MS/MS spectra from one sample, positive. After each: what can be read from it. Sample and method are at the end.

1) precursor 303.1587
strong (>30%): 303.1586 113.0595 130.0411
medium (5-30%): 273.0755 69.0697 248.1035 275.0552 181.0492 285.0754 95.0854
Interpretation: Fragment formulas: 181.0492 C9H9O4+, 113.0595 C6H9O2+, 69.0697 C5H9+. Best ion formula, uncertain: C18H23O4+. Confidence 0.76. RT = 13 s

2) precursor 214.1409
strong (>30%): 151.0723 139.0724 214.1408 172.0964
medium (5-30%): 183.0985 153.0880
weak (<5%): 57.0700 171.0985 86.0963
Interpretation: C9H21NNaO3+; most likely C9H21NO3 as [M+Na]+. No structure assigned. Another ion of the same compound would help confirm this. Confidence 0.88. RT = 15 s

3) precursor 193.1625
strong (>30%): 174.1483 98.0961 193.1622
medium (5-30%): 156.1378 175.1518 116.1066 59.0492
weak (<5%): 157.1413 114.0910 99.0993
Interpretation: [M+H]+ of C9H21NO3, probably Triisopropanolamine, CC(O)CN(CC(C)O)CC(C)O. Class: Organonitrogen compounds. The selected precursor is its M+1 isotope peak. Confidence 0.82. RT = 17 s

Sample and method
Organism: Alternaria
Acquired on: Q Exactive
Run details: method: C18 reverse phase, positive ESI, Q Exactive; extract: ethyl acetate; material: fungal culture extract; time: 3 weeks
Dataset: Chemical and Genetic Fungal Diversity
Accession: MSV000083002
